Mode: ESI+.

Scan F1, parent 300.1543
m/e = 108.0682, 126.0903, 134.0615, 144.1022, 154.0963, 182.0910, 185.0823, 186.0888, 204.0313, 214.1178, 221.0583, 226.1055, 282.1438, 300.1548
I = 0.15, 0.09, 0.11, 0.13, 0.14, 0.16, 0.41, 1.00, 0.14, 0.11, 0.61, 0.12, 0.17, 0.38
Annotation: Losses from the precursor: H2O to 282.1438, C6H10O4 to 154.0963. It comes off at 0.6 min.

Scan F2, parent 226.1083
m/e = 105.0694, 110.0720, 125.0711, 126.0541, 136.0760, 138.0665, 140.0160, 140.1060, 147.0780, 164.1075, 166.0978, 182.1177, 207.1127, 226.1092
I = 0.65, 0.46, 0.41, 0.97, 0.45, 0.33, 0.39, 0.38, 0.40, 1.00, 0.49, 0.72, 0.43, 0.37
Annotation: Tentative composition C11H16NO4+. This scan alone may not settle the call. Estimated probability 0.78. It comes off at 0.7 min.
Peak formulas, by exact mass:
- 226.1092 = C11H16NO4+ precursor
- 182.1177 = C10H16NO2+ (loss of CO2)
- 164.1075 = C10H14NO+ (loss of CH2O3)
- 140.1060 = C8H14NO+ (loss of C3H2O3)
- 136.0760 = C8H10NO+ (loss of C3H6O3)
- 126.0541 = C6H8NO2+
- 105.0694 = C8H9+

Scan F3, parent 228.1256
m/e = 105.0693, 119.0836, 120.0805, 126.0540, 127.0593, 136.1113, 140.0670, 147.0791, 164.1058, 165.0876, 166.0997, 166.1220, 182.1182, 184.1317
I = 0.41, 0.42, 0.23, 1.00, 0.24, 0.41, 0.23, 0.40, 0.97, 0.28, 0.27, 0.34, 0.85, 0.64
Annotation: Unknown. It comes off at 0.7 min.

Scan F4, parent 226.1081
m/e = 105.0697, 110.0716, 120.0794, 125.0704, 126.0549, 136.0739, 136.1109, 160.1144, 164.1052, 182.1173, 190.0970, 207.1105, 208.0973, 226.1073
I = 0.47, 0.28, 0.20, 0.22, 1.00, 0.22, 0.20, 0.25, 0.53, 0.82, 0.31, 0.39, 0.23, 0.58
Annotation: Tentative composition C11H16NO4+. Estimated probability 0.80. It comes off at 0.7 min.
Peak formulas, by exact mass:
- 226.1073 = C11H16NO4+ precursor
- 208.0973 = C11H14NO3+ (loss of H2O)
- 182.1173 = C10H16NO2+ (loss of CO2)
- 164.1052 = C10H14NO+ (loss of CH2O3)
- 136.1109 = C9H14N+ (loss of C2H2O4)
- 136.0739 = C8H10NO+ (loss of C3H6O3)
- 126.0549 = C6H8NO2+
- 120.0794 = C8H10N+
- 105.0697 = C8H9+

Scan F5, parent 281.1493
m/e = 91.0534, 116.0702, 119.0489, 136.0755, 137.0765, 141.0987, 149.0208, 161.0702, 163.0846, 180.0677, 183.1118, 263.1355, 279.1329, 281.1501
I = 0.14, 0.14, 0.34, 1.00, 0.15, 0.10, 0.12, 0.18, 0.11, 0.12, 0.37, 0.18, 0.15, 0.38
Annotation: Tentative composition C14H21N2O4+. Estimated probability 0.56. It comes off at 0.7 min.
Peak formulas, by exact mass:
- 281.1501 = C14H21N2O4+ precursor
- 183.1118 = C9H15N2O2+ (loss of C5H6O2)
- 161.0702 = C9H9N2O+
- 136.0755 = C8H10NO+
- 119.0489 = C8H7O+
- 116.0702 = C5H10NO2+
- 91.0534 = C7H7+

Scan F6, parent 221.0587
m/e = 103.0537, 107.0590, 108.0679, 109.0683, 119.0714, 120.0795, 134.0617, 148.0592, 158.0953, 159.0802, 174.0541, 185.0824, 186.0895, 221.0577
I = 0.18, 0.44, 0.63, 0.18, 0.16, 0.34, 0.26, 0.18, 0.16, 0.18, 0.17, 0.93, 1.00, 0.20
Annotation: Tentative composition C10H10ClN4+. Estimated probability 0.55. It comes off at 0.7 min.
Peak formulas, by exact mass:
- 221.0577 = C10H10ClN4+ precursor
- 185.0824 = C10H9N4+ (loss of HCl)
- 120.0795 = C8H10N+
- 107.0590 = C6H7N2+
- 103.0537 = C8H7+

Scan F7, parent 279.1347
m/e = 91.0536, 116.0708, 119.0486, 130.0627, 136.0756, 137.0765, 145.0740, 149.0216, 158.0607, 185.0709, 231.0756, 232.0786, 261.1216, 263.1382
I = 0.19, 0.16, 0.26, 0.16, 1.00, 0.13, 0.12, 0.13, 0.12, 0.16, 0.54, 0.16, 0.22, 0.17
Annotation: C14H19N2O4+; most likely C14H18N2O4 as [M+H]+. No structure assigned. This scan alone may not settle the call. Estimated probability 0.77. It comes off at 0.7 min.
Peak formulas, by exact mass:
- 261.1216 = C14H17N2O3+ (loss of H2O)
- 231.0756 = C12H11N2O3+ (loss of C2H8O)
- 185.0709 = C11H9N2O+ (loss of C3H10O3)
- 158.0607 = C10H8NO+
- 149.0216 = C8H5O3+
- 136.0756 = C8H10NO+
- 119.0486 = C8H7O+
- 116.0708 = C5H10NO2+
- 91.0536 = C7H7+

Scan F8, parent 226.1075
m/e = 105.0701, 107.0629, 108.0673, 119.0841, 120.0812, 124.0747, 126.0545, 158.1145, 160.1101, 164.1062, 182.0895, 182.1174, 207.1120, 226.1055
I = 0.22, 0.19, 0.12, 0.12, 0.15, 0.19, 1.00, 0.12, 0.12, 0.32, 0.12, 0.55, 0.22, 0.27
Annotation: Tentative composition C11H16NO4+. Estimated probability 0.57. It comes off at 0.7 min.
Peak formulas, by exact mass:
- 226.1055 = C11H16NO4+ precursor
- 182.1174 = C10H16NO2+ (loss of CO2)
- 164.1062 = C10H14NO+ (loss of CH2O3)
- 126.0545 = C6H8NO2+
- 124.0747 = C7H10NO+
- 120.0812 = C8H10N+
- 119.0841 = C9H11+
- 105.0701 = C8H9+

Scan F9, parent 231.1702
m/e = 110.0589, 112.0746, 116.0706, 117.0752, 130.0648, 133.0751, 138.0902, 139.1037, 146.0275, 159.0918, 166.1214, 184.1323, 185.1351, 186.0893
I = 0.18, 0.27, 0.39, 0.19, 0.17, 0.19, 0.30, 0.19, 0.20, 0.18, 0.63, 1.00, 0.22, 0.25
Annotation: Tentative composition C11H23N2O3+. This scan alone may not settle the call. Estimated probability 0.74. It comes off at 0.8 min.
Peak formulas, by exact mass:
- 184.1323 = C10H18NO2+ (loss of CH5NO)
- 166.1214 = C10H16NO+ (loss of CH7NO2)
- 138.0902 = C8H12NO+ (loss of C3H11NO2)
- 133.0751 = C8H9N2+ (loss of C3H14O3)
- 116.0706 = C5H10NO2+
- 112.0746 = C6H10NO+
- 110.0589 = C6H8NO+

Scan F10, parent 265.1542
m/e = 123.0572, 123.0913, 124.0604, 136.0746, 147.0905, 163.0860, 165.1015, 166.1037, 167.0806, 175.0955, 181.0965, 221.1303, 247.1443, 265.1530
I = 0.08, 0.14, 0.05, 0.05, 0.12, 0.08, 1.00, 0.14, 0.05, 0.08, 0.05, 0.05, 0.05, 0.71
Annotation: C14H21N2O3+; most likely C14H20N2O3 as [M+H]+. No structure assigned. This scan alone may not settle the call. Estimated probability 0.73. It comes off at 0.8 min.
Peak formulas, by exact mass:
- 265.1530 = C14H21N2O3+ precursor
- 247.1443 = C14H19N2O2+ (loss of H2O)
- 181.0965 = C9H13N2O2+ (loss of C5H8O)
- 167.0806 = C8H11N2O2+ (loss of C6H10O)
- 165.1015 = C9H13N2O+
- 163.0860 = C9H11N2O+
- 147.0905 = C9H11N2+
- 136.0746 = C8H10NO+
- 123.0913 = C7H11N2+

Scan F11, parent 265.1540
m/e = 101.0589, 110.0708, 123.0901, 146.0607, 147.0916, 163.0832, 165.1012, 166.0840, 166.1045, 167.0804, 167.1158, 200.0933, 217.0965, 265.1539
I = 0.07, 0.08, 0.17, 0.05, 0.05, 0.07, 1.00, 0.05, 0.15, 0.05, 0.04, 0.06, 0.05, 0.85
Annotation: C14H21N2O3+; most likely C14H20N2O3 as [M+H]+. No structure assigned. This scan alone may not settle the call. Estimated probability 0.74. It comes off at 0.8 min.
Peak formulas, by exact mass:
- 265.1539 = C14H21N2O3+ precursor
- 217.0965 = C12H13N2O2+ (loss of C2H8O)
- 167.0804 = C8H11N2O2+ (loss of C6H10O)
- 165.1012 = C9H13N2O+
- 147.0916 = C9H11N2+
- 146.0607 = C9H8NO+
- 123.0901 = C7H11N2+
- 101.0589 = C5H9O2+

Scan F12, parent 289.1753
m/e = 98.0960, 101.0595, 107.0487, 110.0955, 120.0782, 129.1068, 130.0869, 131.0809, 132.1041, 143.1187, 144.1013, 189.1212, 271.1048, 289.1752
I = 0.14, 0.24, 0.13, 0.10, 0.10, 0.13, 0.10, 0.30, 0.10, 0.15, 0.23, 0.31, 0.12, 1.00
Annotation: Losses from the precursor: C6H10O4 to 143.1187. Low-mass fragments fit 143.1187 C7H15N2O+, 98.0960 C6H12N+. It comes off at 0.8 min.

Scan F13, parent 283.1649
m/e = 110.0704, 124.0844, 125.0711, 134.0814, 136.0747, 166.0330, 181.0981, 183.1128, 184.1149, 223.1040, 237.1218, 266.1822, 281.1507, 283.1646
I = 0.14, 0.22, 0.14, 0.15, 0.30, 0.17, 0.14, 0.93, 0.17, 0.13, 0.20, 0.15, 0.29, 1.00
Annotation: Tentative formulas, best first: C14H23N2O4+ (55% of fragment height). Losses from the precursor: C2H6O to 237.1218. It comes off at 0.8 min.

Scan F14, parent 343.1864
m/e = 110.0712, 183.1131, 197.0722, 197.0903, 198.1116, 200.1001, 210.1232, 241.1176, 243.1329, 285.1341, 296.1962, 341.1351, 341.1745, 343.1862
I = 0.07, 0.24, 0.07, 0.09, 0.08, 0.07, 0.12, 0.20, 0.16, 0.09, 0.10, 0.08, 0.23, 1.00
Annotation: Not annotated. It comes off at 0.8 min.

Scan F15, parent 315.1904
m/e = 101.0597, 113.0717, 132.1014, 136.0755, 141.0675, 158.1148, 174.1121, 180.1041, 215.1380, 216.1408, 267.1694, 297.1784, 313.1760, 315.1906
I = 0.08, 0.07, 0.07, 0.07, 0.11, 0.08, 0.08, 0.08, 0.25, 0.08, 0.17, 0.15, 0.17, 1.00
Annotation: Tentative formulas, best first: C15H27N2O5+ (76% of fragment height). The first would be C15H26N2O5 as [M+H]+. If C15H27N2O5+: main product ions: 297.1784 C15H25N2O4+, 267.1694 C14H23N2O3+, 215.1380 C10H19N2O3+, 174.1121 C8H16NO3+, 136.0755 C8H10NO+, 132.1014 C6H14NO2+, 113.0717 C5H9N2O+, 101.0597 C5H9O2+. Losses from the precursor: H2O to 297.1784. It comes off at 0.9 min.

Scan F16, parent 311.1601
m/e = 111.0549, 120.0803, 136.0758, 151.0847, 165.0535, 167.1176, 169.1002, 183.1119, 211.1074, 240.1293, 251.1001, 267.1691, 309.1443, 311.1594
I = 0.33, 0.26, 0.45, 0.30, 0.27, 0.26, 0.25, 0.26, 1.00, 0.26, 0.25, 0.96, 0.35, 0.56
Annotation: Tentative formulas, best first: C15H23N2O5+ (91% of fragment height). The first would be C15H22N2O5 as [M+H]+. If C15H23N2O5+: assigned ions: 267.1691 C14H23N2O3+, 251.1001 C12H15N2O4+, 211.1074 C10H15N2O3+, 183.1119 C9H15N2O2+, 169.1002 C13H13+, 167.1176 C9H15N2O+, 165.0535 C9H9O3+, 136.0758 C8H10NO+, 120.0803 C8H10N+, 111.0549 C5H7N2O+. Losses from the precursor: CO2 to 267.1691. It comes off at 0.9 min.

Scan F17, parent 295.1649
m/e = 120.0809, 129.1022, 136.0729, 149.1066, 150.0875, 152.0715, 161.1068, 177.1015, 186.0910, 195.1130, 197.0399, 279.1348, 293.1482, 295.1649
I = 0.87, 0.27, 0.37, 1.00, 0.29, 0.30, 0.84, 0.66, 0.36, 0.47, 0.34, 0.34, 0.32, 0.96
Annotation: Tentative formulas, best first: C15H23N2O4+ (83% of fragment height). Losses from the precursor: C6H10O4 to 149.1066. Low-mass fragments fit 120.0809 C8H10N+. Often a marker: 120.0809 (phenylalanine immonium); isomers are possible. It comes off at 0.9 min.

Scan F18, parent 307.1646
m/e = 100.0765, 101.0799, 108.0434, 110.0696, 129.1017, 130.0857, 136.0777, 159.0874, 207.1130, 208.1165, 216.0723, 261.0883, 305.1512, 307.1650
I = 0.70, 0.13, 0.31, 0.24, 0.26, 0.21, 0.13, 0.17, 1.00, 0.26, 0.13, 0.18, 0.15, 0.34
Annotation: Tentative formulas, best first: C16H23N2O4+ (64% of fragment height). It comes off at 0.9 min.

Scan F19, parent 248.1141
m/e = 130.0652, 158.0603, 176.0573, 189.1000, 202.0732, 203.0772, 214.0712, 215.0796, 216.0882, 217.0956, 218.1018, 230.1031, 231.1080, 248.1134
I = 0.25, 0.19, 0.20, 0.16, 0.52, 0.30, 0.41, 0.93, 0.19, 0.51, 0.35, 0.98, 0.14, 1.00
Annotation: C11H14N5O2+; most likely C11H13N5O2 as [M+H]+. No structure assigned. This scan alone may not settle the call. Estimated probability 0.72. It comes off at 0.9 min.
Ranked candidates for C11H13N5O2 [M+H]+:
- CC(CO)c1cn2c3nc[nH]c3c(=O)n(C)c2n1 (in silico), p=12%
- something else, p=88%
Peak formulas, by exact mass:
- 248.1134 = C11H14N5O2+ precursor
- 230.1031 = C11H12N5O+ (loss of H2O)
- 218.1018 = C10H12N5O+ (loss of CH2O)
- 216.0882 = C10H10N5O+ (loss of CH4O)
- 214.0712 = C10H8N5O+ (loss of CH6O)
- 176.0573 = C7H6N5O+ (loss of C4H8O)
- 130.0652 = C9H8N+

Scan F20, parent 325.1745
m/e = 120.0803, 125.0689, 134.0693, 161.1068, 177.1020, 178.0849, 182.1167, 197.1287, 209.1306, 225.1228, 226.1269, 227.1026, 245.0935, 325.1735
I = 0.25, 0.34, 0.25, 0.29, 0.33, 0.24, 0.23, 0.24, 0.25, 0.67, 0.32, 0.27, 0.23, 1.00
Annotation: Unassigned. It comes off at 0.9 min.

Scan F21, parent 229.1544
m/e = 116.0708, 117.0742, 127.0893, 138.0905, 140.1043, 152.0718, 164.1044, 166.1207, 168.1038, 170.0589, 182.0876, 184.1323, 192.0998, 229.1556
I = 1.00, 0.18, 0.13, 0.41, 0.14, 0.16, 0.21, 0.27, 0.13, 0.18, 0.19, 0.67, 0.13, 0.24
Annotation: C11H21N2O3+; most likely C11H20N2O3 as [M+H]+. No structure assigned. This scan alone may not settle the call. Estimated probability 0.78. It comes off at 1.0 min.
Peak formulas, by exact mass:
- 229.1556 = C11H21N2O3+ precursor
- 184.1323 = C10H18NO2+ (loss of CH3NO)
- 152.0718 = C8H10NO2+ (loss of C3H11NO)
- 138.0905 = C8H12NO+ (loss of C3H9NO2)
- 116.0708 = C5H10NO2+

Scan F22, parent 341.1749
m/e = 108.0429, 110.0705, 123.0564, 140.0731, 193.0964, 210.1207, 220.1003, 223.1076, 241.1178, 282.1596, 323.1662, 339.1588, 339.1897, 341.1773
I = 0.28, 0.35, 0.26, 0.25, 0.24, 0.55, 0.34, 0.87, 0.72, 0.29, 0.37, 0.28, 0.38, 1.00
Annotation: Losses from the precursor: H2O to 323.1662. It comes off at 1.0 min.

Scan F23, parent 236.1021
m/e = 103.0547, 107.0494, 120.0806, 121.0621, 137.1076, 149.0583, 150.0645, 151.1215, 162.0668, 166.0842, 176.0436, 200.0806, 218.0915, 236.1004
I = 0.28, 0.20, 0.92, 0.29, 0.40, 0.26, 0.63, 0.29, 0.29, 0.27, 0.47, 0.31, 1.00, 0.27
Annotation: C11H14N3O3+; most likely C11H13N3O3 as [M+H]+. No structure assigned. This scan alone may not settle the call. Estimated probability 0.79. It comes off at 1.0 min.
Ranked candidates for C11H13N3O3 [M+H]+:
- O=C(O)CCCNc1nc2ccc(O)cc2[nH]1 (in silico), p=13%
- something else, p=87%
Peak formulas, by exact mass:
- 236.1004 = C11H14N3O3+ precursor
- 218.0915 = C11H12N3O2+ (loss of H2O)
- 200.0806 = C11H10N3O+ (loss of 2 H2O)
- 176.0436 = C8H6N3O2+ (loss of C3H8O)
- 162.0668 = C8H8N3O+ (loss of C3H6O2)
- 150.0645 = C7H8N3O+ (loss of C4H6O2)
- 137.1076 = C8H13N2+ (loss of C3HNO3)
- 121.0621 = C3H9N2O3+
- 120.0806 = C8H10N+
- 107.0494 = C7H7O+
- 103.0547 = C8H7+

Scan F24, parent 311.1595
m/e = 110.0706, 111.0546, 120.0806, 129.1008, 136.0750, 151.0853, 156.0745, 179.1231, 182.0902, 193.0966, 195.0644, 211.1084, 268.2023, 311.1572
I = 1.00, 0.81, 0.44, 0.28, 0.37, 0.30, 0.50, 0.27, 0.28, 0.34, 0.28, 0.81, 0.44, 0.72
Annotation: Low-mass fragments fit 120.0806 C8H10N+. Often a marker: 120.0806 (phenylalanine immonium); isomers are possible. It comes off at 1.0 min.

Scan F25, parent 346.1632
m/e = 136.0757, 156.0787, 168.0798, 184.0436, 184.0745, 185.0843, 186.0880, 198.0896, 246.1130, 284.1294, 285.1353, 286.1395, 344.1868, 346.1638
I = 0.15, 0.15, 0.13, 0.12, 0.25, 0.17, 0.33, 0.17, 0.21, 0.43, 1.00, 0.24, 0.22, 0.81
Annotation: Tentative composition C19H24NO5+. This scan alone may not settle the call. Estimated probability 0.65. It comes off at 1.0 min.
Peak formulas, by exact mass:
- 346.1638 = C19H24NO5+ precursor
- 284.1294 = C17H18NO3+ (loss of C2H6O2)
- 246.1130 = C14H16NO3+
- 198.0896 = C13H12NO+
- 184.0745 = C12H10NO+
- 168.0798 = C12H10N+
- 136.0757 = C8H10NO+

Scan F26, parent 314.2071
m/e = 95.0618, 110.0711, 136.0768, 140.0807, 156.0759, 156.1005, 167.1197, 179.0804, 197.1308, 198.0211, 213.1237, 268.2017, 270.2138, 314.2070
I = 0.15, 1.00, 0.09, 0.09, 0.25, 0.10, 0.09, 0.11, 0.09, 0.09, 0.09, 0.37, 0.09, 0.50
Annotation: Tentative composition C15H28N3O4+. Estimated probability 0.55. It comes off at 1.0 min.
Peak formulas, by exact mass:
- 314.2070 = C15H28N3O4+ precursor
- 268.2017 = C14H26N3O2+ (loss of CH2O2)
- 213.1237 = C10H17N2O3+
- 156.1005 = C8H14NO2+
- 156.0759 = C6H10N3O2+
- 140.0807 = C6H10N3O+
- 136.0768 = C8H10NO+
- 110.0711 = C5H8N3+

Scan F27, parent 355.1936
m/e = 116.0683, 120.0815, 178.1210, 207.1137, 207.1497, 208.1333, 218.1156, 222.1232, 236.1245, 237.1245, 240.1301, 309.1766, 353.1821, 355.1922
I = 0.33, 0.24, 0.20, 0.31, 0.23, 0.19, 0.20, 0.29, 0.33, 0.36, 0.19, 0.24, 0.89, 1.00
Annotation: Low-mass fragments fit 120.0815 C8H10N+. Often a marker: 120.0815 (phenylalanine immonium); isomers are possible. It comes off at 1.2 min.

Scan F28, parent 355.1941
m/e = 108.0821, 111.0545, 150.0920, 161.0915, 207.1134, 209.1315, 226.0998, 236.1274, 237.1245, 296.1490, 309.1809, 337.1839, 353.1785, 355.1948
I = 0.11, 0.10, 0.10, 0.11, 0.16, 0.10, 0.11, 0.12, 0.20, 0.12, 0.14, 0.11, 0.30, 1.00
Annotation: Losses from the precursor: H2O to 337.1839. Low-mass fragments fit 108.0821 C7H10N+. It comes off at 1.3 min.

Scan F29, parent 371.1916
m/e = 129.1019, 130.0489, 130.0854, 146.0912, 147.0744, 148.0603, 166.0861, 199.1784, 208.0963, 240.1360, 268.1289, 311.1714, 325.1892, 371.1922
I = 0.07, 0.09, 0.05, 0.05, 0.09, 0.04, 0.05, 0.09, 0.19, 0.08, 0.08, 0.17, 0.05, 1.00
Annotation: Tentative formulas, best first: C16H27N4O6+ (86% of fragment height). Losses from the precursor: C2H4O2 to 311.1714. Low-mass fragments fit 146.0912 C5H12N3O2+. It comes off at 1.3 min.

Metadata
Organisms in the study include: Homo sapiens, Rattus norvegicus
Instrument: maXis
Preparation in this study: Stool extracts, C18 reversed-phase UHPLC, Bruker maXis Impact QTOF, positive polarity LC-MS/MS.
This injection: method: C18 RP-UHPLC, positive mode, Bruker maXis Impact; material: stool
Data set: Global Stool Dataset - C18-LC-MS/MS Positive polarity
